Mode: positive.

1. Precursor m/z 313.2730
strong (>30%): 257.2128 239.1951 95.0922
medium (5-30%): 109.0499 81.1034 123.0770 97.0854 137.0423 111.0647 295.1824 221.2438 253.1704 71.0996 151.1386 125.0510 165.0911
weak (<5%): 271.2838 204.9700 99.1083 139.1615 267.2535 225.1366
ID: The ion is C19H37O3+. This scan alone may not settle the call. Much of the strong signal is not assigned to this ion. Observed at 59.7 min.

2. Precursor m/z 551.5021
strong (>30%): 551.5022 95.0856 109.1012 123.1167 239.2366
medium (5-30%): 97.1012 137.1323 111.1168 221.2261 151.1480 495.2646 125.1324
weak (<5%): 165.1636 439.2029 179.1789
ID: The ion is C35H67O4+. Class: Glycerolipids. Estimated probability 1.00. Observed at 59.7 min.
Peaks: 551.5022 C35H67O4+ (precursor); 239.2366 C16H31O+; 221.2261 C16H29+; 165.1636 C12H21+; 151.1480 C11H19+; 137.1323 C10H17+; 125.1324 C9H17+; 123.1167 C9H15+; 111.1168 C8H15+; 109.1012 C8H13+; 97.1012 C7H13+; 95.0856 C7H11+

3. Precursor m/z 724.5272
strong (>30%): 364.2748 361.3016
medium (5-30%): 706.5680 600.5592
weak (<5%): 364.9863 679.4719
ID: Ion formula probably C41H75NO7P+. This scan alone may not settle the call. Estimated probability 0.76. Observed at 56.0 min.

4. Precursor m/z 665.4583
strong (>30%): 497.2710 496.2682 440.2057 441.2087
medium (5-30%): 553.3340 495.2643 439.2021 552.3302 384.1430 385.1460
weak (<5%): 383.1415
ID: Ion formula probably C42H64O4P+. What was isolated is the M+2 isotope of that ion. Observed at 57.5 min.

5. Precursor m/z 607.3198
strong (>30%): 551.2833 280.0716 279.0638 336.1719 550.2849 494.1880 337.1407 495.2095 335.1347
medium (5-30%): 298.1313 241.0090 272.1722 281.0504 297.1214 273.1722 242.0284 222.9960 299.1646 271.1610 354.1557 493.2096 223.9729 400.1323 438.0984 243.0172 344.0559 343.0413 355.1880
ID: Ion formula probably C33H51O6P2+. What was isolated is the M+2 isotope of that ion. Observed at 55.9 min.

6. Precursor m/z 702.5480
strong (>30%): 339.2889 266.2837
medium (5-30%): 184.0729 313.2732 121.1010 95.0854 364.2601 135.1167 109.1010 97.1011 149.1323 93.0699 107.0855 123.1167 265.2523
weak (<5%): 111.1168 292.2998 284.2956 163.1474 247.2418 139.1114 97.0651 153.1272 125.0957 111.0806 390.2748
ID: Tentative formulas, best first: C39H76NO9+, score 0.52. Top candidate: [M+H]+ of C39H75NO9. Under C39H76NO9+: fragment formulas: 339.2889 C21H39O3+, 313.2732 C19H37O3+, 292.2998 C20H38N+, 266.2837 C18H36N+, 265.2523 C18H33O+, 149.1323 C11H17+, 135.1167 C10H15+, 123.1167 C9H15+, 121.1010 C9H13+, 111.1168 C8H15+, 109.1010 C8H13+, 107.0855 C8H11+, 97.1011 C7H13+, 95.0854 C7H11+, 93.0699 C7H9+. Observed at 59.1 min.

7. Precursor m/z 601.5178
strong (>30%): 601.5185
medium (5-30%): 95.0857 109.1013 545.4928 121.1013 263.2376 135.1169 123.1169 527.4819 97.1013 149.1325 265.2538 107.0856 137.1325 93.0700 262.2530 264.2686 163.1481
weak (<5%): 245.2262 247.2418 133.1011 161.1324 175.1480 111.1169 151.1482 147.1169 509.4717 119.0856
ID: Ion formula probably C39H69O4+. Estimated probability 0.85. Observed at 58.3 min.
Peaks: 601.5185 C39H69O4+ (precursor); 545.4928 C36H65O3+ loss of C3H4O; 527.4819 C36H63O2+ loss of C3H6O2; 509.4717 C36H61O+ loss of C3H8O3; 263.2376 C18H31O+; 247.2418 C18H31+; 245.2262 C18H29+; 175.1480 C13H19+; 163.1481 C12H19+; 161.1324 C12H17+; 151.1482 C11H19+; 149.1325 C11H17+; 147.1169 C11H15+; 137.1325 C10H17+; 135.1169 C10H15+; 133.1011 C10H13+; 123.1169 C9H15+; 121.1013 C9H13+; 119.0856 C9H11+; 111.1169 C8H15+; 109.1013 C8H13+; 107.0856 C8H11+; 97.1013 C7H13+; 95.0857 C7H11+; 93.0700 C7H9+

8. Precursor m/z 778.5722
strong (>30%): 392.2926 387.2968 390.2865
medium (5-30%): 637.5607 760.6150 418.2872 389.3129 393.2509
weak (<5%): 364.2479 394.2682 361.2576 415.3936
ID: A weak lead: PE O-40:6, C45H80NO7P, [M+H]+. Observed at 57.7 min.

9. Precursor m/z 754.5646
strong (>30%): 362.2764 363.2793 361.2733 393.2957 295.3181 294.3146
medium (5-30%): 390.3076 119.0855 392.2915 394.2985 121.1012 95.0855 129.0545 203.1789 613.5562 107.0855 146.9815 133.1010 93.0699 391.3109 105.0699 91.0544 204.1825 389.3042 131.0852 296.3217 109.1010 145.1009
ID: Low-mass fragments fit 145.1009 C11H13+, 133.1010 C10H13+, 131.0852 C10H11+, 129.0545 C6H9O3+, 121.1012 C9H13+, 119.0855 C9H11+, 109.1010 C8H13+, 107.0855 C8H11+, 105.0699 C8H9+, 95.0855 C7H11+, 93.0699 C7H9+, 91.0544 C7H7+. Observed at 57.6 min.

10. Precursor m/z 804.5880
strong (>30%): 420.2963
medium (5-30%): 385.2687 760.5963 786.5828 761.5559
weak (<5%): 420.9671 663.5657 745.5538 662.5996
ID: Ion formula probably C47H83NO7P+. Observed at 59.7 min.

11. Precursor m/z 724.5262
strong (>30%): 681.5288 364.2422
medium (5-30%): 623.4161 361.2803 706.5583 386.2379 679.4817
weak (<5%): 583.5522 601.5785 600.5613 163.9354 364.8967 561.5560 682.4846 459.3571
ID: Ion formula probably C41H75NO7P+. This scan alone may not settle the call. Much of the strong signal is not assigned to this ion. Observed at 57.1 min.

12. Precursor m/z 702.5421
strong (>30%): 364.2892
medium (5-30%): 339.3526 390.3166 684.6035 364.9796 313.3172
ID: The ion is C39H77NO7P+. This scan alone may not settle the call. Estimated probability 0.97. Observed at 56.9 min.

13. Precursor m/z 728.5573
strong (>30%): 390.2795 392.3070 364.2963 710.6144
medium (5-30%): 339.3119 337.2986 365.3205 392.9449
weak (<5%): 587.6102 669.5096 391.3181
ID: Ion formula probably C41H79NO7P+. Class: Glycerophospholipids. Estimated probability 0.71. Observed at 58.2 min.
Peaks: 390.2795 C27H36NO+; 365.3205 C27H41+; 364.2963 C19H43NO3P+

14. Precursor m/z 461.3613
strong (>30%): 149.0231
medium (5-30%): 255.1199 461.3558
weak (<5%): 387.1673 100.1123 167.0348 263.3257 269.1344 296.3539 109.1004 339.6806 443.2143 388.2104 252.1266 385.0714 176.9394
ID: C29H49O4+; most likely C29H48O4 as [M+H]+. No structure assigned. Class: Benzene and substituted derivatives. Estimated probability 0.90. Observed at 58.8 min.
Peaks: 149.0231 C8H5O3+
Possible structures for C29H48O4 [M+H]+ (probability): 1-O-decyl 2-O-undecyl benzene-1,2-dicarboxylate, CCCCCCCCCCCOC(=O)c1ccccc1C(=O)OCCCCCCCCCC, p=0.16; 2-henicosoxycarbonylbenzoic acid, CCCCCCCCCCCCCCCCCCCCCOC(=O)c1ccccc1C(=O)O, p=0.10; 2-O-heptan-2-yl 1-O-tetradecyl benzene-1,2-dicarboxylate, CCCCCCCCCCCCCCOC(=O)c1ccccc1C(=O)OC(C)CCCCC, p=0.03; something else, p=0.71

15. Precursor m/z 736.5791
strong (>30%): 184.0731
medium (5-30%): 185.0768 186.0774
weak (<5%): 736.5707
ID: A weak lead: PC O-32:0;O, C40H82NO8P, [M+H]+. Estimated probability 0.83. Observed at 58.1 min.
Peaks: 184.0731 C5H15NO4P+

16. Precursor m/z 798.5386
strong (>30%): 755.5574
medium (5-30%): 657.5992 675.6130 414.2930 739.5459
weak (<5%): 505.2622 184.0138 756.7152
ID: The ion is C45H78NNaO7P+. This scan alone may not settle the call. Much of the strong signal is not assigned to this ion. Observed at 56.7 min.

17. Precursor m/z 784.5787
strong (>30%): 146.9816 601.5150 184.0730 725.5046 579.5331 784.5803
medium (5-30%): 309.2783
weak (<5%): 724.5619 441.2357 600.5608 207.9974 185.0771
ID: Ion formula probably C42H84NNaO8P+. Estimated probability 0.63. Observed at 59.4 min.
Peaks: 784.5803 C42H84NNaO8P+ (precursor); 724.5619 C40H80NNaO6P+ loss of C2H4O2; 601.5150 C37H70NaO4+; 441.2357 C21H39NaO6P+; 309.2783 C20H37O2+; 146.9816 C2H5NaO4P+

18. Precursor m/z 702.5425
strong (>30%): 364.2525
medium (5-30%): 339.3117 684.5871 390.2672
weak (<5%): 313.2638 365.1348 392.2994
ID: Likely the lipid PE O-34:2 (C39H76NO7P, [M+H]+). This scan alone may not settle the call. Estimated probability 0.73. Observed at 57.9 min.

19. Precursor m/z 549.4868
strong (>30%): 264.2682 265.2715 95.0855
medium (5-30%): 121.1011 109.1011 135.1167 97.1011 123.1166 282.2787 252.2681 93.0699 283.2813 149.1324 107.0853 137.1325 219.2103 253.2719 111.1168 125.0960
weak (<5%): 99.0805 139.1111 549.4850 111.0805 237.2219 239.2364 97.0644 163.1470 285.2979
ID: Ion formula probably C35H65O4+. This spectrum alone may not be enough to confirm it. Much of the strong signal is not assigned to this ion. Observed at 57.8 min.

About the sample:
Organism or sample type: Mus musculus
Instrument: LTQ Orbitrap Velos Pro
Sample metadata: time: 1 days; material: lung; method: lipidomics LC-MS/MS positive mode, LTQ Orbitrap Velos Pro
Project: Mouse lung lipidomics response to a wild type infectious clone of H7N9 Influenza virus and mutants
